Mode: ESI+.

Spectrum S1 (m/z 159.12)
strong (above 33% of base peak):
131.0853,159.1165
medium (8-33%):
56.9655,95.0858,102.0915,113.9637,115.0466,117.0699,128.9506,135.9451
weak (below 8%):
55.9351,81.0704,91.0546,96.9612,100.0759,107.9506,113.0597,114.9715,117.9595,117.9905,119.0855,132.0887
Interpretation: No formula scored well. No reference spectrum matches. Retention time: 29.7 min.

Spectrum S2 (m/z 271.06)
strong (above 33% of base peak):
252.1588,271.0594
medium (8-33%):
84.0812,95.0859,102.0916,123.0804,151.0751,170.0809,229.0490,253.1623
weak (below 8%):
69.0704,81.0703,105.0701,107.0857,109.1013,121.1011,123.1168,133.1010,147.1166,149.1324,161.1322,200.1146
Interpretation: Small ions: 102.0916 C5H12NO+. No formula scored well. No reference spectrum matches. Retention time: 29.7 min.

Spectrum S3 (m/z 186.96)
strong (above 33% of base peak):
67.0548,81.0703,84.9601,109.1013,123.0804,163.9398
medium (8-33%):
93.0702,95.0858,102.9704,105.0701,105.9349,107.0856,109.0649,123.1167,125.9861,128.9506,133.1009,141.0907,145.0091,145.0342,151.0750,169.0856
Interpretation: No formula scored well. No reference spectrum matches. Retention time: 29.8 min.

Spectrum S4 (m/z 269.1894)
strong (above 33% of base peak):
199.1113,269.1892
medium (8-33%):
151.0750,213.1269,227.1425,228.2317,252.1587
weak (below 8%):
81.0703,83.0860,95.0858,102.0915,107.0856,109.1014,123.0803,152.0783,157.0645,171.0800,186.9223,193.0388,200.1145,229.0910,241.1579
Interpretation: Small ions: 123.0803 C8H11O+, 109.1014 C8H13+, 107.0856 C8H11+, 95.0858 C7H11+. No formula scored well. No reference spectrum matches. Retention time: 30.2 min.

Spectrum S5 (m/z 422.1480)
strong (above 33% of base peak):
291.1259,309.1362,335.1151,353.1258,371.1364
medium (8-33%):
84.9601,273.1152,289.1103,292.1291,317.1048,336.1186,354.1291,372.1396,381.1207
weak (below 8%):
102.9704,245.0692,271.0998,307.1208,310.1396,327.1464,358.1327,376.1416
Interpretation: No formula scored well. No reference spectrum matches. Retention time: 30.2 min.

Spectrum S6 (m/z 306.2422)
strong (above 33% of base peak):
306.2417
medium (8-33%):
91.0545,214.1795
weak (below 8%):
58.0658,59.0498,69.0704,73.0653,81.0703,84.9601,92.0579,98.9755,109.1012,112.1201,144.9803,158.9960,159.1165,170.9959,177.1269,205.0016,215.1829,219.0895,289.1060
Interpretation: Small ions: 159.1165 C12H15+, 109.1012 C8H13+, 91.0545 C7H7+. Possible markers: 91.0545 (benzyl or tropylium). No formula scored well. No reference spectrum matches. Retention time: 30.5 min.

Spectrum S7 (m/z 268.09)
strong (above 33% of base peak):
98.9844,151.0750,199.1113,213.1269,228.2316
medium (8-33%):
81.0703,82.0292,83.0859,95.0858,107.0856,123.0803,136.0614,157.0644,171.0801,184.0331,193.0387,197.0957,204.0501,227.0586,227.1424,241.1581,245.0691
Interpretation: Small ions: 136.0614 C5H6N5+. No formula scored well. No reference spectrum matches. Retention time: 30.6 min.

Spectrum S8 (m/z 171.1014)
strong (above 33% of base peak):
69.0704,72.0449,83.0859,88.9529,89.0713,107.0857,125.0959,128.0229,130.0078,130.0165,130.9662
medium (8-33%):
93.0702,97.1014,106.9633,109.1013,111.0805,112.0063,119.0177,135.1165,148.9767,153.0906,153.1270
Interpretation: Small ions: 125.0959 C8H13O+, 111.0805 C7H11O+, 109.1013 C8H13+, 107.0857 C8H11+, 97.1014 C7H13+, 93.0702 C7H9+. No formula scored well. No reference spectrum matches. Retention time: 30.7 min.

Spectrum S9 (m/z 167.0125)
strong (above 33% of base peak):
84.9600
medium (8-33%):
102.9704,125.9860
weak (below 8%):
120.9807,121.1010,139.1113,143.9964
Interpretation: Likely calcium adduct ion: CaC5H7N2O2+. Retention time: 31.1 min.

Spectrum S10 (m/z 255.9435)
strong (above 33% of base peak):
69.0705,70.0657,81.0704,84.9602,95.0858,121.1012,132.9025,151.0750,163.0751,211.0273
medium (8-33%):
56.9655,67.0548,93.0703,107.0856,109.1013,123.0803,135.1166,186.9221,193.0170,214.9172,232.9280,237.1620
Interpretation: No formula scored well. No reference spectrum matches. Retention time: 31.2 min.

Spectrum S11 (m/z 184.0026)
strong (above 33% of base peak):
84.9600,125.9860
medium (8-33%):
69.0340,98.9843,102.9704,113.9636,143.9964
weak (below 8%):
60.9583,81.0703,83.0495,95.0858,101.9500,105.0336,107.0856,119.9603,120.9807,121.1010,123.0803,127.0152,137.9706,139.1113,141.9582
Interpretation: No formula scored well. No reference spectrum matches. Retention time: 31.3 min.

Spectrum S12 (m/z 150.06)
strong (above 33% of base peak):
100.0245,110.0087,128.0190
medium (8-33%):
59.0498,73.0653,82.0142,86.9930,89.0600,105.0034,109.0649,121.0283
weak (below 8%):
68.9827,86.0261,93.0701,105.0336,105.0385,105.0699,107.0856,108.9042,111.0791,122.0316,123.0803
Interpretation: Small ions: 89.0600 C4H9O2+. No formula scored well. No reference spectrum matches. Retention time: 31.4 min.

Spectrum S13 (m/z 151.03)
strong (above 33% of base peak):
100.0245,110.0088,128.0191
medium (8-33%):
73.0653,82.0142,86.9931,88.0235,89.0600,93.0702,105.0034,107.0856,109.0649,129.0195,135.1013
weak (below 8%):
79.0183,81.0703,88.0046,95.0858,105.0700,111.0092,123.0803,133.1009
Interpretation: Small ions: 89.0600 C4H9O2+. Possible markers: 89.0600 (polyethylene glycol unit). No formula scored well. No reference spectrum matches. Retention time: 31.4 min.

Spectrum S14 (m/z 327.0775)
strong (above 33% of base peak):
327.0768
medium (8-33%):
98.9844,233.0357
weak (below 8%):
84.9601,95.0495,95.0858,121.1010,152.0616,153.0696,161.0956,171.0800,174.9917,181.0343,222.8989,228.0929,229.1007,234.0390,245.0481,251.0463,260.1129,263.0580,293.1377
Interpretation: Likely calcium adduct ion: CaC10H22NO6Cl+. Retention time: 31.4 min.

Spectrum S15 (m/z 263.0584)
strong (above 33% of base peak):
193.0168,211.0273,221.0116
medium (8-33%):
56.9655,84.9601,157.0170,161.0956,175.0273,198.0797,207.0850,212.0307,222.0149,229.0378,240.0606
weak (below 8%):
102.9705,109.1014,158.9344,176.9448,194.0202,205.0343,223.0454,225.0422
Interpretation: Likely metal adduct ion. Retention time: 31.4 min.

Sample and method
Organism or sample type: Aspergillus wentii
Acquired on: Q Exactive
Study: FAC-MS A terreus
Repository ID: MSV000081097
